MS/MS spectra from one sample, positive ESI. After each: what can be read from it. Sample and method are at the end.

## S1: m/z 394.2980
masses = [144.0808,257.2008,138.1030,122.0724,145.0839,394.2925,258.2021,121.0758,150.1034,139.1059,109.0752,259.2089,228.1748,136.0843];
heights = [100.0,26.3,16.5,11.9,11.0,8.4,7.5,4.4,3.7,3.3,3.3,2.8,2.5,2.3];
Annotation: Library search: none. No formula scored well. Small ions: 138.1030 C7H12N3+. RT 251 s.

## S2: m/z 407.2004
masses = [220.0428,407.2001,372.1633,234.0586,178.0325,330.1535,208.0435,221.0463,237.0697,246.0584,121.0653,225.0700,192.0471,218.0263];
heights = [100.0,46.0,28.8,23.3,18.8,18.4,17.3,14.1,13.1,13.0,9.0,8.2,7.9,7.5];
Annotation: Tentative composition C21H31N2O4S+. Confidence 0.90. RT 262 s.
Assigned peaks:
407.2001: C21H31N2O4S+ (precursor)
372.1633: C21H26NO3S+ (H2O + NH3 lost)
330.1535: C19H24NO2S+ (C2H7NO2 lost)
246.0584: C13H12NO2S+ (C8H19NO2 lost)
237.0697: C11H13N2O2S+ (C10H18O2 lost)
234.0586: C12H12NO2S+ (C9H19NO2 lost)
225.0700: C10H13N2O2S+ (C11H18O2 lost)
220.0428: C11H10NO2S+ (C10H21NO2 lost)
218.0263: C11H8NO2S+ (C10H23NO2 lost)
208.0435: C10H10NO2S+ (C11H21NO2 lost)
192.0471: C10H10NOS+
178.0325: C9H8NOS+
121.0653: C8H9O+

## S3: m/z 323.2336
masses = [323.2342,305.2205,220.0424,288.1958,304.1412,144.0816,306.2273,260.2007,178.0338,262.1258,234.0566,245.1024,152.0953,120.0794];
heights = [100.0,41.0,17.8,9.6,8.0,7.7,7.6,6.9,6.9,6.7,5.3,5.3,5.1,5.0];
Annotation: Tentative composition C18H31N2O3+. This ion alone may not settle the call. RT 268 s.

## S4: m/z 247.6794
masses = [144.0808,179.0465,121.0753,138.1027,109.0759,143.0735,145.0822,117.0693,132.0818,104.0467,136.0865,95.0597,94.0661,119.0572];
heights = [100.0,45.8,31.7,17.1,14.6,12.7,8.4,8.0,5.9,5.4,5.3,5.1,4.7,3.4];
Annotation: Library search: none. No formula scored well. RT 269 s.

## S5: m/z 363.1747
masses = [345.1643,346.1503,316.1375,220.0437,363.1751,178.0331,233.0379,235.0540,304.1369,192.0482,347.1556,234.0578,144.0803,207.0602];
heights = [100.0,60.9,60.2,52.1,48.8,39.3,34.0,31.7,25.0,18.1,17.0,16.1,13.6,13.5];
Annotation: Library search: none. No formula scored well. Precursor loses H2O to 345.1643. RT 277 s.

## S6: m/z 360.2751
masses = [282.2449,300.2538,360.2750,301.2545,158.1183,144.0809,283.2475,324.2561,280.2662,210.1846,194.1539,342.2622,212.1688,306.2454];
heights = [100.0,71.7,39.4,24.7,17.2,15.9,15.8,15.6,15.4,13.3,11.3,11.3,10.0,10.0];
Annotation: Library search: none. No formula scored well. Precursor loses C2H4O2 to 300.2538. RT 282 s.

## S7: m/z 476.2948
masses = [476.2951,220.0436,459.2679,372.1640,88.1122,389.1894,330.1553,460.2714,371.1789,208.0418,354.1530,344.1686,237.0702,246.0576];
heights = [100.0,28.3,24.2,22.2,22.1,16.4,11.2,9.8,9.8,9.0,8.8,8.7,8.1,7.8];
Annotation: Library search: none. No formula scored well. Precursor loses NH3 to 459.2679. Small ions: 88.1122 C5H14N+. RT 311 s.

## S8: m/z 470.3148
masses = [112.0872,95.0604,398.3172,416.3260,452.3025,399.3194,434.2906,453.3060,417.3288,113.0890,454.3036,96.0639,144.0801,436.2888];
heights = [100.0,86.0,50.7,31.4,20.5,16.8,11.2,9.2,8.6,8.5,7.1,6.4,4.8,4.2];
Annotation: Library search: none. No formula scored well. Small ions: 112.0872 C5H10N3+, 95.0604 C5H7N2+. RT 320 s.

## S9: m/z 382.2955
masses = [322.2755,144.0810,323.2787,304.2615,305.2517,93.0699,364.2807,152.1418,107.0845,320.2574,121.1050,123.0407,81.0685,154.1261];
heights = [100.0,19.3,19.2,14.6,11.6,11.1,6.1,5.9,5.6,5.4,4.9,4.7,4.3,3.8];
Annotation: The ion is C22H40NO4+. RT 323 s.

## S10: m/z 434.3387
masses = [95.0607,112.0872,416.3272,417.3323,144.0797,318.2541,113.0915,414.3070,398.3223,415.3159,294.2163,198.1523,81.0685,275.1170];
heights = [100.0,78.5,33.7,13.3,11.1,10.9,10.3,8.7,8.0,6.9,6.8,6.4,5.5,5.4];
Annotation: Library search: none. Tentative formulas, best first: C25H44N3O3+ (score 0.90, explains 50%). The first would be C25H43N3O3 as [M+H]+. Assuming C25H44N3O3+: assigned ions: 416.3272 C25H42N3O2+, 318.2541 C19H32N3O+, 112.0872 C5H10N3+, 95.0607 C5H7N2+. Precursor loses H2O to 416.3272. RT 331 s.

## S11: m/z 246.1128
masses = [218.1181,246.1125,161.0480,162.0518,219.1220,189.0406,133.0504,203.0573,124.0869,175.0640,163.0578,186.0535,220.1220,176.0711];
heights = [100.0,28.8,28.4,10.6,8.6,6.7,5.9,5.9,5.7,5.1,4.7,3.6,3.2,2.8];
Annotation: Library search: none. Tentative formulas, best first: C14H16NO3+ (score 0.78, explains 29%). The first would be C14H15NO3 as [M+H]+. Precursor loses CO to 218.1181. RT 333 s.

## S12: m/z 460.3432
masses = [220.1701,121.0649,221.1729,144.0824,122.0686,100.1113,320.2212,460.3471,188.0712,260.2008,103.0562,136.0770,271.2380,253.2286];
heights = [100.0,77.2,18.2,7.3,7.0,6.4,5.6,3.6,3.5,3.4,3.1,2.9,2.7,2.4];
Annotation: Tentative composition C28H46NO4+. Confidence 0.76. RT 335 s.
Assigned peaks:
460.3471: C28H46NO4+ (precursor)
320.2212: C19H30NO3+ (C9H16O lost)
220.1701: C14H22NO+
121.0649: C8H9O+
100.1113: C6H14N+

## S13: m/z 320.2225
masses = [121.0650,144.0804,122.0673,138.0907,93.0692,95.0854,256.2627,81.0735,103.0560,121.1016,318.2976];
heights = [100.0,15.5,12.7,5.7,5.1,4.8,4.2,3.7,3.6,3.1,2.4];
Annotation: [M+H]+ of C19H29NO3; a weak lead is PABA-C12:0, CCCCCCCCCCCC(=O)Nc1ccc(C(=O)O)cc1 or something close to it. Confidence 0.50. RT 338 s.
Structure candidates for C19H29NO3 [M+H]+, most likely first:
PABA-C12:0, CCCCCCCCCCCC(=O)Nc1ccc(C(=O)O)cc1: 7%
CC(=O)CCCCCCCCC(=O)NCCc1ccc(O)cc1 (in silico): 3%
other: 90%
Assigned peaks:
138.0907: C8H12NO+ (C11H18O2 lost)
121.0650: C8H9O+ (C11H21NO2 lost)
95.0854: C7H11+
93.0692: C7H9+

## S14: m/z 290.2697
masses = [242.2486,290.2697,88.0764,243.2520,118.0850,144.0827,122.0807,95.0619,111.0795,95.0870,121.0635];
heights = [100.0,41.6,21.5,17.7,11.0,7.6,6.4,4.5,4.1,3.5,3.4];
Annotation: Tentative composition C16H36NO3+. Confidence 0.50. RT 339 s.
Structure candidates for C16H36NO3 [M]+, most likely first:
dodecyl-hydroxy-bis(2-hydroxyethyl)azanium, CCCCCCCCCCCC[N+](O)(CCO)CCO: 43%
other: 57%
Assigned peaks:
290.2697: C16H36NO3+ (precursor)
242.2486: C15H32NO+ (CH4O2 lost)
122.0807: C4H12NO3+ (C12H24 lost)
88.0764: C4H10NO+

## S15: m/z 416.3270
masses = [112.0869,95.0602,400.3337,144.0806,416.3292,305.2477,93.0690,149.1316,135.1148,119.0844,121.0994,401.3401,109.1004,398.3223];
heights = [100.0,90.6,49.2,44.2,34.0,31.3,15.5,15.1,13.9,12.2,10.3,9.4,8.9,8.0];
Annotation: Tentative composition C25H42N3O2+. This scan alone may not settle the call. Confidence 0.68. RT 353 s.
Assigned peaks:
416.3292: C25H42N3O2+ (precursor)
305.2477: C20H33O2+ (C5H9N3 lost)
149.1316: C11H17+
112.0869: C5H10N3+
109.1004: C8H13+
95.0602: C5H7N2+
93.0690: C7H9+

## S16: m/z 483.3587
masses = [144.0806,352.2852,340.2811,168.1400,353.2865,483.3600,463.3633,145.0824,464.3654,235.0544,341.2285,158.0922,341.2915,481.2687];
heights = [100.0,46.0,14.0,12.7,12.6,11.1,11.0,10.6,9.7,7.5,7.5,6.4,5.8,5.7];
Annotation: Tentative composition C30H47N2O3+. Confidence 0.81. RT 353 s.
Assigned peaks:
483.3600: C30H47N2O3+ (precursor)
352.2852: C21H38NO3+ (C9H9N lost)

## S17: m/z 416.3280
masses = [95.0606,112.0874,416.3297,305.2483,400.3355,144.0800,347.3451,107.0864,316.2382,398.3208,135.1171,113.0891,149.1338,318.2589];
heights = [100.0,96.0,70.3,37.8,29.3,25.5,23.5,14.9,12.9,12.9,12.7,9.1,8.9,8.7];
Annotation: Likely formula C25H41N3O2 ([M+H]+, ion C25H42N3O2+). This scan alone may not settle the call. Confidence 0.73. RT 355 s.
Assigned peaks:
416.3297: C25H42N3O2+ (precursor)
316.2382: C19H30N3O+ (C6H12O lost)
305.2483: C20H33O2+ (C5H9N3 lost)
135.1171: C10H15+
112.0874: C5H10N3+
107.0864: C8H11+
95.0606: C5H7N2+

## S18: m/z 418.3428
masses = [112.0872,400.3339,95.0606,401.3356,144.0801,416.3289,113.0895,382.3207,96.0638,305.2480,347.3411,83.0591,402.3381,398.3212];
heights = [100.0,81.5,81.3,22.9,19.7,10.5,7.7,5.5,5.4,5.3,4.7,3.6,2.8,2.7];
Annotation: Tentative composition C25H44N3O2+. Confidence 0.67. RT 357 s.
Assigned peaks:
382.3207: C25H40N3+ (2 H2O lost)
305.2480: C20H33O2+ (C5H11N3 lost)
112.0872: C5H10N3+
95.0606: C5H7N2+

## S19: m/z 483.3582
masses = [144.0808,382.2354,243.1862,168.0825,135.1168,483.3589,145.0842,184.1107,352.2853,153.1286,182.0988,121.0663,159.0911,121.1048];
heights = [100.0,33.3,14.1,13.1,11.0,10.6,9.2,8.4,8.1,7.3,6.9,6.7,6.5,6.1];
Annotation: Likely formula C30H46N2O3 ([M+H]+, ion C30H47N2O3+). Confidence 0.72. RT 358 s.
Structure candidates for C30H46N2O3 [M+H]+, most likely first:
CCCC=CCCCCC(=O)OC(CCCC)CCCCC(=O)NCCc1c[nH]c2ccccc12 (in silico): 8%
CCCCC=CCCCC(=O)OC(CCCC)CCCCC(=O)NCCc1c[nH]c2ccccc12 (in silico): 6%
other: 86%
Assigned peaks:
483.3589: C30H47N2O3+ (precursor)
352.2853: C21H38NO3+ (C9H9N lost)
243.1862: C16H23N2+
159.0911: C10H11N2+
135.1168: C10H15+

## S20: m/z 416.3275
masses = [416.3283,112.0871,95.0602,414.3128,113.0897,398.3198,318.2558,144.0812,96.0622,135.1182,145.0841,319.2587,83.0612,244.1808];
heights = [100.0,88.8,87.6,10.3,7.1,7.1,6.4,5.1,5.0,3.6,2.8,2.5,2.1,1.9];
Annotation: Likely formula C25H41N3O2 ([M+H]+, ion C25H42N3O2+). Confidence 0.77. RT 367 s.
Assigned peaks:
416.3283: C25H42N3O2+ (precursor)
112.0871: C5H10N3+
95.0602: C5H7N2+

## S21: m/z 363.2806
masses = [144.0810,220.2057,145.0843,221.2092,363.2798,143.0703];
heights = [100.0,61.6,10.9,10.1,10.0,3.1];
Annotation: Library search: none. Tentative formulas, best first: C25H35N2+ (score 0.43, explains 56%). RT 378 s.

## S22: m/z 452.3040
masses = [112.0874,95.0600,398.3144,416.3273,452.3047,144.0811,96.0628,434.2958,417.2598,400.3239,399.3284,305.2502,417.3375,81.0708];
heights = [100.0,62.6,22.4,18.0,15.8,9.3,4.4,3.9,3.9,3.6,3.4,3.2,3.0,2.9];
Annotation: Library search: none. No formula scored well. Precursor loses HCl to 416.3273. Small ions: 112.0874 C5H10N3+, 95.0600 C5H7N2+. RT 390 s.

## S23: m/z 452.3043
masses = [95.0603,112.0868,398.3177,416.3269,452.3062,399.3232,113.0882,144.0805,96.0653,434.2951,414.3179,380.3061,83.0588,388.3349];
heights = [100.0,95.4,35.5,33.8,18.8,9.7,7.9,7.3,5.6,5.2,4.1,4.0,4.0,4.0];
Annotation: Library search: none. Tentative formulas, best first: C25H43ClN3O2+ (score 0.17, explains 61%). Precursor loses HCl to 416.3269. Small ions: 112.0868 C5H10N3+, 95.0603 C5H7N2+. RT 394 s.

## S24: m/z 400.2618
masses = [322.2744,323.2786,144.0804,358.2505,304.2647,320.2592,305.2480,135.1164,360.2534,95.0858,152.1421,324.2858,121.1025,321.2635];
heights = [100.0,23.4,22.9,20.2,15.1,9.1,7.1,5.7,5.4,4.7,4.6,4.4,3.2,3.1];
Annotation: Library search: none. Tentative formulas, best first: C21H39NO4P+ (score 0.75, explains 63%). Assuming C21H39NO4P+: assigned ions: 358.2505 C19H37NO3P+, 304.2647 C20H34NO+, 135.1164 C10H15+, 95.0858 C7H11+. Precursor loses C2H2O to 358.2505. RT 395 s.

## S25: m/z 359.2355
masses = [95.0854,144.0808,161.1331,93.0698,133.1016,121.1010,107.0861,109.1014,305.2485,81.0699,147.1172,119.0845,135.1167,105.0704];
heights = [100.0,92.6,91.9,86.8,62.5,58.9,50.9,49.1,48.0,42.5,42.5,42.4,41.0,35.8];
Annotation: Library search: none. No formula scored well. Small ions: 161.1331 C12H17+, 147.1172 C11H15+, 135.1167 C10H15+, 133.1016 C10H13+, 121.1010 C9H13+, 109.1014 C8H13+, 107.0861 C8H11+, 105.0704 C8H9+, 95.0854 C7H11+, 93.0698 C7H9+, 81.0699 C6H9+. RT 402 s.

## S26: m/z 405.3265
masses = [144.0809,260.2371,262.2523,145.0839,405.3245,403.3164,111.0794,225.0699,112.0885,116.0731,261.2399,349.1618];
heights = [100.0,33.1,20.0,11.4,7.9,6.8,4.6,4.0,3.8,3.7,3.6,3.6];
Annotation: Tentative composition C28H41N2+. Confidence 0.62. RT 409 s.
Assigned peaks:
405.3245: C28H41N2+ (precursor)
262.2523: C18H32N+ (C10H9N lost)
260.2371: C18H30N+ (C10H11N lost)

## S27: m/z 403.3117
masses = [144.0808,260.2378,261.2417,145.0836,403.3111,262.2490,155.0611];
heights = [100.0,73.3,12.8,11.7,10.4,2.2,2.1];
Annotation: Tentative composition C28H39N2+. This scan alone may not settle the call. Confidence 0.69. RT 410 s.
Assigned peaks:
403.3111: C28H39N2+ (precursor)
260.2378: C18H30N+ (C10H9N lost)

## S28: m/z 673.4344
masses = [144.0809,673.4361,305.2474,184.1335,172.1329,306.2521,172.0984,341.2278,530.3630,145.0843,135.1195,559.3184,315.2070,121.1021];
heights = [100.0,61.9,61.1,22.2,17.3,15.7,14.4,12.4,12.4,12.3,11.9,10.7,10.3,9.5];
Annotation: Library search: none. No formula scored well. Small ions: 172.1329 C9H18NO2+. RT 452 s.

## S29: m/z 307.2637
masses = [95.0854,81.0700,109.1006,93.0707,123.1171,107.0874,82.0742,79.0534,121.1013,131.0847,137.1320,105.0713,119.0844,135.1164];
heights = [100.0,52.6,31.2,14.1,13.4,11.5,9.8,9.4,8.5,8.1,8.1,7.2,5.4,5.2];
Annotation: Likely formula C20H34O2 ([M+H]+, ion C20H35O2+). Class: Fatty Acyls. Confidence 0.94. RT 461 s.
Assigned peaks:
137.1320: C10H17+ (C10H18O2 lost)
135.1164: C10H15+ (C10H20O2 lost)
131.0847: C10H11+ (C10H24O2 lost)
123.1171: C9H15+ (C11H20O2 lost)
121.1013: C9H13+ (C11H22O2 lost)
109.1006: C8H13+ (C12H22O2 lost)
95.0854: C7H11+
93.0707: C7H9+
81.0700: C6H9+
79.0534: C6H7+

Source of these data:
Acquired on: maXis
Preparation in this study: Fatty acids chemically coupled to amines; crude mixtures analysed by LC-MS/MS on a Bruker maXis Q-ToF in positive mode, Kinetex polar C18 column, water/acetonitrile with 0.1% formic acid gradient.
This injection: material: synthetic N-acyl amide mixture from C20:2 fatty acid; run type: standard; method: LC-MS/MS positive mode, maXis Q-ToF
Study: Synthetic mixtures of acyl amides
